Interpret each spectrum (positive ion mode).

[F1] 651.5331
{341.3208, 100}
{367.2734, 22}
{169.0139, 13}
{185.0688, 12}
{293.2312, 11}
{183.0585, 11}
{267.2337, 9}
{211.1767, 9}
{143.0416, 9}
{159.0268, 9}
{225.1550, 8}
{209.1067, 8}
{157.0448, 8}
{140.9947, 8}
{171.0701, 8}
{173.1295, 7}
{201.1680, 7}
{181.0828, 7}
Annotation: C43H71O4+; most likely C43H72O5 as [M+H-H2O]+. No structure assigned. Class: Glycerolipids. A better scan would help confirm this. Retention 2944 s.
Peak assignments: 341.3208 C25H41+

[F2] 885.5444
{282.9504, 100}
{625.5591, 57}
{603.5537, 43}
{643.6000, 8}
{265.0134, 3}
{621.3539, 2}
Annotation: Composition C45H83NaO13P+; not identified further. A better scan would help confirm this. Retention 2963 s.

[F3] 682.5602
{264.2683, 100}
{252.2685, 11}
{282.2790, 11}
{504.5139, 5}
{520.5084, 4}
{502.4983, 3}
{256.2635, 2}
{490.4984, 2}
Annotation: Probably HexCer 34:1;O2, C40H77NO8, as [M+H-H2O]+. Retention 3148 s.
Peak assignments: 252.2685 C17H34N+; 264.2683 C18H34N+; 282.2790 C18H36NO+; 504.5139 C34H66NO+

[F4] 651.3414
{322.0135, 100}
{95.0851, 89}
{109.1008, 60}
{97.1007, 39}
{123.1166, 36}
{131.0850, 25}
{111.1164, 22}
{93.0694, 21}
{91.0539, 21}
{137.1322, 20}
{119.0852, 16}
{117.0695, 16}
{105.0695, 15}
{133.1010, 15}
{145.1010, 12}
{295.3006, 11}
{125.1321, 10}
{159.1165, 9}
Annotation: Tentative formulas, best first: C40H47N2O6+ (94% of fragment height). Small ions: 159.1165 C12H15+, 145.1010 C11H13+, 137.1322 C10H17+, 133.1010 C10H13+, 131.0850 C10H11+, 125.1321 C9H17+, 123.1166 C9H15+, 119.0852 C9H11+, 117.0695 C9H9+, 111.1164 C8H15+, 109.1008 C8H13+, 105.0695 C8H9+, 97.1007 C7H13+, 95.0851 C7H11+, 93.0694 C7H9+, 91.0539 C7H7+. Retention 3099 s.

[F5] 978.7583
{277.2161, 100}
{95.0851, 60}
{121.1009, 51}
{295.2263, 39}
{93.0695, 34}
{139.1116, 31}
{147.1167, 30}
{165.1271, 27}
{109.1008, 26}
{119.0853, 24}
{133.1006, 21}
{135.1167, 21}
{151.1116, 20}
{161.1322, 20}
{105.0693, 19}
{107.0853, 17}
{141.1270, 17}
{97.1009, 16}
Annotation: C57H104NO11+; most likely C57H100O11 as [M+NH4]+. No structure assigned. Class: Glycerolipids. Retention 2968 s.
Peak assignments: 93.0695 C7H9+; 95.0851 C7H11+; 97.1009 C7H13+; 105.0693 C8H9+; 107.0853 C8H11+; 109.1008 C8H13+; 119.0853 C9H11+; 121.1009 C9H13+; 133.1006 C10H13+; 135.1167 C10H15+; 139.1116 C9H15O+; 141.1270 C9H17O+; 147.1167 C11H15+; 151.1116 C10H15O+; 161.1322 C12H17+; 165.1271 C11H17O+; 277.2161 C18H29O2+; 295.2263 C18H31O3+

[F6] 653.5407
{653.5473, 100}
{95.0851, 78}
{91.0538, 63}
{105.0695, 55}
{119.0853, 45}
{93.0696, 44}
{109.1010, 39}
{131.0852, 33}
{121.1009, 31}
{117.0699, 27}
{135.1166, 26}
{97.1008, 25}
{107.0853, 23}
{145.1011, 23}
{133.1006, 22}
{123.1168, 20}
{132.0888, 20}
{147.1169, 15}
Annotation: Small ions: 147.1169 C11H15+, 145.1011 C11H13+, 135.1166 C10H15+, 133.1006 C10H13+, 131.0852 C10H11+, 123.1168 C9H15+, 121.1009 C9H13+, 119.0853 C9H11+, 117.0699 C9H9+, 109.1010 C8H13+, 107.0853 C8H11+, 105.0695 C8H9+, 97.1008 C7H13+, 95.0851 C7H11+, 93.0696 C7H9+, 91.0538 C7H7+. Retention 2969 s.

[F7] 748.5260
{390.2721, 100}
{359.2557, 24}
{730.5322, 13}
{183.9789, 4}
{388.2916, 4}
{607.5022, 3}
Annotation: Best ion formula, uncertain: C43H75NO7P+. Retention 3221 s.

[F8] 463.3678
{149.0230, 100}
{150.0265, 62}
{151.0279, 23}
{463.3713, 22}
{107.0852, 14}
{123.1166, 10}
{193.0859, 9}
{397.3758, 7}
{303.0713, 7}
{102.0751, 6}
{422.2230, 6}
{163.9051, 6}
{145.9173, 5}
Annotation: Small ions: 123.1166 C9H15+, 107.0852 C8H11+. Retention 2883 s.

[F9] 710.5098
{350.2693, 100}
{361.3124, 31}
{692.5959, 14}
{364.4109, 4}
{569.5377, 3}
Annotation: Composition C40H73NO7P+; not identified further. A better scan would help confirm this. Retention 3237 s.
Peak assignments: 350.2693 C21H36NO3+

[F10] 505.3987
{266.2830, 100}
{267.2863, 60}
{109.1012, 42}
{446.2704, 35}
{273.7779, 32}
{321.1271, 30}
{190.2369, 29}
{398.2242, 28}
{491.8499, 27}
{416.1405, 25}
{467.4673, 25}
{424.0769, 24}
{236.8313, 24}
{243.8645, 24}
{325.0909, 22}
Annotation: Best ion formula, uncertain: C30H53N2O4+. Retention 3231 s.

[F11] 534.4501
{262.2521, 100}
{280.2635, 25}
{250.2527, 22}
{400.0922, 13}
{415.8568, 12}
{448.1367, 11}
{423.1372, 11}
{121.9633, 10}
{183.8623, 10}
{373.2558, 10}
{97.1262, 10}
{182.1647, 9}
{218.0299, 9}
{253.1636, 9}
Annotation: Tentative formulas, best first: C33H60NO4+ (36% of fragment height). Retention 2793 s.

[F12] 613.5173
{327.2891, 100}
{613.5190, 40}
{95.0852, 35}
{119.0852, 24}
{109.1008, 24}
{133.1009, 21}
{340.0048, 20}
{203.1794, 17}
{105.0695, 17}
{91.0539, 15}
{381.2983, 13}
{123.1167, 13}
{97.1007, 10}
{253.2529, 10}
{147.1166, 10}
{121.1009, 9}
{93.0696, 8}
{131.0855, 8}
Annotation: Best ion formula, uncertain: C40H69O4+. Retention 2858 s.
Peak assignments: 91.0539 C7H7+; 93.0696 C7H9+; 95.0852 C7H11+; 97.1007 C7H13+; 105.0695 C8H9+; 109.1008 C8H13+; 119.0852 C9H11+; 121.1009 C9H13+; 123.1167 C9H15+; 131.0855 C10H11+; 133.1009 C10H13+; 147.1166 C11H15+; 203.1794 C15H23+; 253.2529 C17H33O+; 327.2891 C20H39O3+; 381.2983 C23H41O4+; 613.5190 C40H69O4+ (precursor)

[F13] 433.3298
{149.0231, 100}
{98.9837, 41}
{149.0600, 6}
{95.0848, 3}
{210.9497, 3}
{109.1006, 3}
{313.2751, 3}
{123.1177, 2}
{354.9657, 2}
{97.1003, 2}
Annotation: Best ion formula, uncertain: C27H45O4+. Retention 2779 s.
Peak assignments: 149.0231 C8H5O3+; 149.0600 C9H9O2+
Chance of each structure for C27H44O4 [M+H]+: 2-O-decyl 1-O-nonyl benzene-1,2-dicarboxylate, CCCCCCCCCCOC(=O)c1ccccc1C(=O)OCCCCCCCCC: 16%; something else: 84%

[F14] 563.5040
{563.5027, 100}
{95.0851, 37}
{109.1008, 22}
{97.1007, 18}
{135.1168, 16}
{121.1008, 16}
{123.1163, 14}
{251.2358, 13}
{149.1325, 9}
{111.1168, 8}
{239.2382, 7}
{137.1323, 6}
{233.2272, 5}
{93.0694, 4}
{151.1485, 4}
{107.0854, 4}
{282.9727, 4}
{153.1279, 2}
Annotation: Best ion formula, uncertain: C36H67O4+. Retention 2765 s.
Peak assignments: 93.0694 C7H9+; 95.0851 C7H11+; 97.1007 C7H13+; 107.0854 C8H11+; 109.1008 C8H13+; 111.1168 C8H15+; 121.1008 C9H13+; 123.1163 C9H15+; 135.1168 C10H15+; 137.1323 C10H17+; 149.1325 C11H17+; 151.1485 C11H19+; 153.1279 C10H17O+; 251.2358 C17H31O+; 563.5027 C36H67O4+ (precursor)

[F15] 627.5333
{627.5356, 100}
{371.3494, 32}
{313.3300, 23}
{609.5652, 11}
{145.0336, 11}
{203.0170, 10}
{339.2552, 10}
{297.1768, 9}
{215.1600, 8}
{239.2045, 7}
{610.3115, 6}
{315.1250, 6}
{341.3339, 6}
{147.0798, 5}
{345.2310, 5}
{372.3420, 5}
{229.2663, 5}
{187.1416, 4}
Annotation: Composition C41H71O4+; not identified further. A better scan would help confirm this. Retention 2919 s.

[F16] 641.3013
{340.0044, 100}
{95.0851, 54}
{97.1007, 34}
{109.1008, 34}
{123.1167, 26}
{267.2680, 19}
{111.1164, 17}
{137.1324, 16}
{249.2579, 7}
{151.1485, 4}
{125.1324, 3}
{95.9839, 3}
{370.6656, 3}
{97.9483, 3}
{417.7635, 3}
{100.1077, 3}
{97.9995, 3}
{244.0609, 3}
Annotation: Small ions: 137.1324 C10H17+, 123.1167 C9H15+, 111.1164 C8H15+, 109.1008 C8H13+, 97.1007 C7H13+, 95.0851 C7H11+. Retention 3176 s.

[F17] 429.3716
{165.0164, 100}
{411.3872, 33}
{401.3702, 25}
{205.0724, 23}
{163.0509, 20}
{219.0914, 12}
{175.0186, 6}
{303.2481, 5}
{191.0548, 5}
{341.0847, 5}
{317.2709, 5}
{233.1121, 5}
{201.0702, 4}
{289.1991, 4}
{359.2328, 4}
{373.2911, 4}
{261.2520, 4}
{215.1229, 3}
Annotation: Composition C29H49O2+; not identified further. A better scan would help confirm this. Some main peaks are unassigned, so the spectrum may be mixed. Retention 2793 s.

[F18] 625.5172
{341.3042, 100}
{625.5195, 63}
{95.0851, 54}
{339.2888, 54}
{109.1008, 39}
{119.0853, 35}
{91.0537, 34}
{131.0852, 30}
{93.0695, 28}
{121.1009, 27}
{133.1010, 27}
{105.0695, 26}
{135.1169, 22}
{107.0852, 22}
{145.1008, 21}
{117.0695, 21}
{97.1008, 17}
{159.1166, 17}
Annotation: Best ion formula, uncertain: C41H69O4+. Retention 2816 s.
Peak assignments: 91.0537 C7H7+; 93.0695 C7H9+; 95.0851 C7H11+; 97.1008 C7H13+; 105.0695 C8H9+; 107.0852 C8H11+; 109.1008 C8H13+; 117.0695 C9H9+; 119.0853 C9H11+; 121.1009 C9H13+; 131.0852 C10H11+; 133.1010 C10H13+; 135.1169 C10H15+; 145.1008 C11H13+; 159.1166 C12H15+; 339.2888 C21H39O3+; 341.3042 C21H41O3+; 625.5195 C41H69O4+ (precursor)

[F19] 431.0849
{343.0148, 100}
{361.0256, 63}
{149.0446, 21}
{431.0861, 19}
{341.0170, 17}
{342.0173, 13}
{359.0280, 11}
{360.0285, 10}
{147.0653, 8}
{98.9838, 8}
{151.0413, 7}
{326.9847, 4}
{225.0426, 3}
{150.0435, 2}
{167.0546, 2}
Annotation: Reads as metal adduct ion. Retention 3028 s.

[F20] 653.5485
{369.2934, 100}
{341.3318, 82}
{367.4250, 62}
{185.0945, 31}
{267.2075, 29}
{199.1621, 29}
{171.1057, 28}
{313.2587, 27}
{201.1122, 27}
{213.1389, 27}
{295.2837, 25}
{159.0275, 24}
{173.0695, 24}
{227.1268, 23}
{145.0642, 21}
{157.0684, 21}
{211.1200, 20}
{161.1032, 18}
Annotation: Composition C43H73O4+; not identified further. A better scan would help confirm this. Retention 3033 s.

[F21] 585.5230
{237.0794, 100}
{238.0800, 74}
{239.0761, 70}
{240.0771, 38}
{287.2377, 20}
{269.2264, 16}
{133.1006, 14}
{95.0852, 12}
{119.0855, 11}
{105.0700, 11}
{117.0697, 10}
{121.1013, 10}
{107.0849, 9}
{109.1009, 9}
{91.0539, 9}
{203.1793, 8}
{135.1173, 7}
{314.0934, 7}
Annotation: Best ion formula, uncertain: C39H69O3+. A better scan would help confirm this. Retention 2862 s.

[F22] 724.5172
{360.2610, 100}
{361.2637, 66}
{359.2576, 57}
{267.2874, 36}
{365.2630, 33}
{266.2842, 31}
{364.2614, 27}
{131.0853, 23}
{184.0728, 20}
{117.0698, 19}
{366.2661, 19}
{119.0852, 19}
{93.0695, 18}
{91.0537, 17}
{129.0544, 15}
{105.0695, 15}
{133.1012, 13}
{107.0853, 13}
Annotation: Composition C41H73NO7P+; not identified further. Class: Glycerophospholipids. What was isolated is the M+2 isotope of that ion. Retention 3201 s.

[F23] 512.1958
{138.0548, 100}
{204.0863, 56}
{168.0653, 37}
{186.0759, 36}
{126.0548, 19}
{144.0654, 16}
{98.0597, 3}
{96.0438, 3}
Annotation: [M+H-H2O]+ of C20H35NO15; a weak lead is globo-H, CC(=O)NC1C(O)OC(CO)C(O)C1OC1OC(CO)C(O)C(O)C1OC1OC(C)C(O)C(O)C1O or something close to it. Class: Organooxygen compounds. Retention 2825 s.
Peak assignments: 126.0548 C6H8NO2+; 138.0548 C7H8NO2+; 144.0654 C6H10NO3+; 168.0653 C8H10NO3+; 186.0759 C8H12NO4+; 204.0863 C8H14NO5+
Chance of each structure for C20H35NO15 [M+H-H2O]+: globo-H, CC(=O)NC1C(O)OC(CO)C(O)C1OC1OC(CO)C(O)C(O)C1OC1OC(C)C(O)C(O)C1O: 31%; Glycan Le-X Trisaccharide, CC(=O)NC1C(O)OC(CO)C(OC2OC(CO)C(O)C(O)C2O)C1OC1OC(C)C(O)C(O)C1O: 8%; Glycan Le-A Trisaccharide, CC(=O)NC1C(O)OC(CO)C(OC2OC(C)C(O)C(O)C2O)C1OC1OC(CO)C(O)C(O)C1O: 6%; something else: 55%

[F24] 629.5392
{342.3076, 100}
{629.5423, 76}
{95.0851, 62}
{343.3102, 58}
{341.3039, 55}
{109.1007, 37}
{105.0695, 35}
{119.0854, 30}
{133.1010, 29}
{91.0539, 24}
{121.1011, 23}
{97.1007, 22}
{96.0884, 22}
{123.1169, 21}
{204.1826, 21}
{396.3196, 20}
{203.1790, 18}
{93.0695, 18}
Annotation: Small ions: 133.1010 C10H13+, 123.1169 C9H15+, 121.1011 C9H13+, 119.0854 C9H11+, 109.1007 C8H13+, 105.0695 C8H9+, 97.1007 C7H13+, 95.0851 C7H11+, 93.0695 C7H9+, 91.0539 C7H7+. Retention 2991 s.

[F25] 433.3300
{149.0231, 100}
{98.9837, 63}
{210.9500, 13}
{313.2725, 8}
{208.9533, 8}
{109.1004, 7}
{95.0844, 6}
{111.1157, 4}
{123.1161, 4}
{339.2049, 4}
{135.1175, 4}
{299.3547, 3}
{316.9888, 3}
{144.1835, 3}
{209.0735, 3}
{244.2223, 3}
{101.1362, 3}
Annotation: Best ion formula, uncertain: C27H45O4+. Retention 2841 s.
Peak assignments: 95.0844 C7H11+; 109.1004 C8H13+; 149.0231 C8H5O3+; 313.2725 C19H37O3+
Chance of each structure for C27H44O4 [M+H]+: 2-O-decyl 1-O-nonyl benzene-1,2-dicarboxylate, CCCCCCCCCCOC(=O)c1ccccc1C(=O)OCCCCCCCCC: 16%; something else: 84%

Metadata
Sample origin: Homo sapiens
Instrument: LTQ Orbitrap Velos
Treatment: MERS-CoV delta35 mutant infection
Time: 0 hours
Method: lipidomics, positive mode
Material: Calu-3 2B4 cells
Dataset: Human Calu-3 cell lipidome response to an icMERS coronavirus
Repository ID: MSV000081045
